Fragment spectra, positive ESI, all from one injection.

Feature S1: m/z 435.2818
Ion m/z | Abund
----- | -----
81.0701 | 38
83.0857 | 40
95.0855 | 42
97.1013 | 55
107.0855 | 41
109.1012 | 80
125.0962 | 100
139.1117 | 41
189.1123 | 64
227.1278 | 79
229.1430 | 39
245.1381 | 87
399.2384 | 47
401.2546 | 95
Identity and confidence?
Candidate ion formulas, none certain: C19H39N4O7+, score 0.10. Low-mass fragments fit 109.1012 C8H13+, 107.0855 C8H11+, 97.1013 C7H13+, 95.0855 C7H11+, 83.0857 C6H11+, 81.0701 C6H9+. Elutes at 3.2 min.

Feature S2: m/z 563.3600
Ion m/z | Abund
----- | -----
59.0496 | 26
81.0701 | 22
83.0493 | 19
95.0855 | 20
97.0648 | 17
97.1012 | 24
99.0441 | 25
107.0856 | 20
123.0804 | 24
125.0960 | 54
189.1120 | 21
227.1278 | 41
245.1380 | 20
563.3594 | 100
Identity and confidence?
Candidate ion formulas, none certain: C32H51O8+, score 0.23. Low-mass fragments fit 107.0856 C8H11+, 97.1012 C7H13+, 95.0855 C7H11+, 81.0701 C6H9+, 59.0496 C3H7O+. Elutes at 3.2 min.

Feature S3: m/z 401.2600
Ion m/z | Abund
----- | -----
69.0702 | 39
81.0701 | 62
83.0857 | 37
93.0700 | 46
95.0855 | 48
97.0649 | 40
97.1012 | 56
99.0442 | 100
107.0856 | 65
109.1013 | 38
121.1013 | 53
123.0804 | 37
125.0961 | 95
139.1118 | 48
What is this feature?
Low-mass fragments fit 121.1013 C9H13+, 109.1013 C8H13+, 107.0856 C8H11+, 97.1012 C7H13+, 95.0855 C7H11+, 93.0700 C7H9+, 83.0857 C6H11+, 81.0701 C6H9+, 69.0702 C5H9+. Elutes at 3.2 min.

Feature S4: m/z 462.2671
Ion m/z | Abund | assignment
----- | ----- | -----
55.0548 | 33 | C4H7+
59.0496 | 35 | C3H7O+
71.0495 | 34 | C4H7O+
83.0493 | 79 | C5H7O+
95.0856 | 33 | C7H11+
99.0441 | 36 | C5H7O2+
107.0856 | 42 | C8H11+
119.0856 | 30 | C9H11+
125.0962 | 82 | C8H13O+
137.0961 | 58 | C9H13O+
143.1066 | 32 | C8H15O2+
227.1279 | 79 | C12H19O4+
239.1277 | 100 | C13H19O4+
427.2306 | 45 | C22H35O8+
Best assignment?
Best ion formula, uncertain: C22H40NO9+. This scan alone may not settle the call. Estimated probability 0.74. Elutes at 3.2 min.

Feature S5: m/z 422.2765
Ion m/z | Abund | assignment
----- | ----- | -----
83.0857 | 15 | C6H11+
95.0856 | 11 | C7H11+
97.1012 | 43 | C7H13+
107.0856 | 18 | C8H11+
125.0962 | 80 | C8H13O+
143.1067 | 16 | C8H15O2+
153.0910 | 14 | C9H13O2+
171.1017 | 20 | C9H15O3+
189.1122 | 100 | C9H17O4+
190.1153 | 12 | 
227.1278 | 24 | C12H19O4+
369.2275 | 30 | C20H33O6+
387.2382 | 60 | C20H35O7+
388.2415 | 15 | 
Annotation?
Ion C20H40NO8+, likely [M+NH4]+ of C20H36O8; structure open. This scan alone may not settle the call. Estimated probability 0.76. Elutes at 3.2 min.

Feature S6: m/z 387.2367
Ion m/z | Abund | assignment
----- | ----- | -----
55.0548 | 24 | C4H7+
67.0546 | 19 | C5H7+
81.0701 | 24 | C6H9+
83.0857 | 24 | C6H11+
93.0699 | 23 | C7H9+
95.0856 | 27 | C7H11+
97.1012 | 64 | C7H13+
99.0441 | 28 | C5H7O2+
107.0855 | 34 | C8H11+
109.1013 | 19 | C8H13+
125.0961 | 100 | C8H13O+
153.0911 | 28 | C9H13O2+
183.1019 | 19 | C10H15O3+
189.1122 | 84 | C9H17O4+
Best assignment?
Best ion formula, uncertain: C20H35O7+. Estimated probability 0.56. Elutes at 3.2 min.

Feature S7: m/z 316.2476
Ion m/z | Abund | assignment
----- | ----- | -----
55.0548 | 10 | C4H7+
83.0857 | 45 | C6H11+
93.0700 | 10 | C7H9+
95.0855 | 13 | C7H11+
97.1012 | 15 | C7H13+
105.0336 | 18 | C7H5O+
111.0805 | 36 | C7H11O+
125.0962 | 24 | C8H13O+
129.0910 | 32 | C7H13O2+
149.0598 | 100 | C9H9O2+
150.0632 | 15 | 
157.0861 | 19 | C8H13O3+
175.0966 | 58 | C8H15O4+
189.1122 | 13 | C9H17O4+
What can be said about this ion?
Best ion formula, uncertain: C17H34NO4+. This scan alone may not settle the call. Estimated probability 0.89. Elutes at 3.2 min.

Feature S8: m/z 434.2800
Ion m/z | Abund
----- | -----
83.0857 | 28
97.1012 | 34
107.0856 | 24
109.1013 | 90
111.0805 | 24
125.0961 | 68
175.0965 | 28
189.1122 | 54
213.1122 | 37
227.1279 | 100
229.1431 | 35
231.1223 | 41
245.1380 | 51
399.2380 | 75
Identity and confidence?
Low-mass fragments fit 109.1013 C8H13+, 107.0856 C8H11+, 97.1012 C7H13+, 83.0857 C6H11+. Elutes at 3.2 min.

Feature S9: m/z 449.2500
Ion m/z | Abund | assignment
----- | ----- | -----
59.0497 | 23 | C3H7O+
81.0702 | 22 | C6H9+
95.0855 | 21 | C7H11+
99.0441 | 23 | C5H7O2+
107.0857 | 20 | C8H11+
121.1013 | 20 | C9H13+
123.0804 | 20 | C8H11O+
125.0960 | 42 | C8H13O+
149.0963 | 21 | C10H13O+
189.1121 | 25 | C9H17O4+
193.1199 | 22 | C10H18NaO2+
227.1282 | 34 | C12H19O4+
245.1383 | 21 | C12H21O5+
449.2519 | 100 | C23H38NaO7+ precursor
Which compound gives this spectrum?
Ion C23H38NaO7+, likely [M+Na]+ of C23H38O7; structure open. This scan alone may not settle the call. Estimated probability 0.72. Elutes at 3.2 min.

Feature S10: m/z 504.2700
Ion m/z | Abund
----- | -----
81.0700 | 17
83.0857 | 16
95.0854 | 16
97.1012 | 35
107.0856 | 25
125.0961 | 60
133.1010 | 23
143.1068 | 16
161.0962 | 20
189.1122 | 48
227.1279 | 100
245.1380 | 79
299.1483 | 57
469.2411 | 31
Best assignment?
Candidate ion formulas, none certain: C26H38N3O7+, score 0.16. Low-mass fragments fit 133.1010 C10H13+, 107.0856 C8H11+, 97.1012 C7H13+, 95.0854 C7H11+, 83.0857 C6H11+, 81.0700 C6H9+. Elutes at 3.2 min.

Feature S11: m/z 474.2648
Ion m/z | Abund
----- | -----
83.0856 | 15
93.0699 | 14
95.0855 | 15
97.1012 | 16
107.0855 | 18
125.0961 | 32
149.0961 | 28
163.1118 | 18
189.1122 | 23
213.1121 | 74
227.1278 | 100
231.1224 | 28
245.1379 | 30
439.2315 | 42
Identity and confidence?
Low-mass fragments fit 107.0855 C8H11+, 97.1012 C7H13+, 95.0855 C7H11+, 93.0699 C7H9+, 83.0856 C6H11+. Elutes at 3.2 min.

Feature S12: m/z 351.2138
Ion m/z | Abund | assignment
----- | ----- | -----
81.0700 | 3 | C6H9+
93.0699 | 3 | C7H9+
95.0856 | 4 | C7H11+
99.0441 | 5 | C5H7O2+
99.0805 | 3 | C6H11O+
107.0855 | 4 | C8H11+
109.0649 | 4 | C7H9O+
109.1012 | 3 | C8H13+
121.1013 | 3 | C9H13+
123.0804 | 3 | C8H11O+
125.0960 | 5 | C8H13O+
165.0905 | 3 | C10H13O2+
333.2050 | 4 | C20H29O4+
351.2147 | 100 | C20H31O5+ precursor
Best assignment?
Ion C20H31O5+, likely [M+H]+ of C20H30O5; structure open. Estimated probability 0.77. Elutes at 3.2 min.

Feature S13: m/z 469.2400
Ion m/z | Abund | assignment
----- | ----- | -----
81.0701 | 15 | C6H9+
93.0699 | 16 | C7H9+
95.0855 | 21 | C7H11+
97.1012 | 30 | C7H13+
99.0441 | 24 | C5H7O2+
107.0855 | 22 | C8H11+
125.0961 | 41 | C8H13O+
133.1011 | 17 | C10H13+
165.0909 | 15 | C10H13O2+
183.1017 | 16 | C10H15O3+
189.1114 | 18 | C9H17O4+
211.0939 | 14 | C9H16NaO4+
225.1101 | 17 | C10H18NaO4+
469.2386 | 100 | C22H38NaO9+ precursor
Best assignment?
Ion C22H38NaO9+, likely [M+Na]+ of C22H38O9; structure open. This scan alone may not settle the call. Estimated probability 0.85. Elutes at 3.2 min.

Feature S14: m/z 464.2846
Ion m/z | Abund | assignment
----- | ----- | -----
97.1012 | 40 | C7H13+
107.0855 | 22 | C8H11+
121.1012 | 32 | C9H13+
125.0961 | 63 | C8H13O+
139.1117 | 49 | C9H15O+
189.1121 | 56 | C9H17O4+
203.1276 | 55 | C10H19O4+
227.1279 | 70 | C12H19O4+
241.1433 | 79 | C13H21O4+
245.1382 | 100 | C12H21O5+
249.1097 | 29 | 
259.1537 | 92 | C13H23O5+
411.2376 | 23 | C22H35O7+
429.2480 | 56 | C22H37O8+
Which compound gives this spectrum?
Best ion formula, uncertain: C22H42NO9+. Elutes at 3.2 min.

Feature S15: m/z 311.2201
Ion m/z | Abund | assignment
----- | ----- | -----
71.0858 | 36 | C5H11+
81.0700 | 37 | C6H9+
83.0857 | 34 | C6H11+
95.0855 | 35 | C7H11+
99.0804 | 39 | C6H11O+
100.0215 | 57 | 
107.0855 | 39 | C8H11+
116.0165 | 42 | 
118.0321 | 51 | 
125.0961 | 49 | C8H13O+
163.1118 | 34 | C11H15O+
166.9562 | 100 | 
275.2001 | 42 | C18H27O2+
293.2098 | 87 | C18H29O3+
What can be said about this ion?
Ion formula C18H31O4+; adduct and structure open. This scan alone may not settle the call. Estimated probability 0.97. Elutes at 3.2 min.

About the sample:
Species: Homo sapiens
Mass spectrometer: Q Exactive
Study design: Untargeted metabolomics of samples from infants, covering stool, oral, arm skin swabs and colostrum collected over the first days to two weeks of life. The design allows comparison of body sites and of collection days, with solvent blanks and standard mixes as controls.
Extract: ethanol-water (9:1)
Time: day 2
Method: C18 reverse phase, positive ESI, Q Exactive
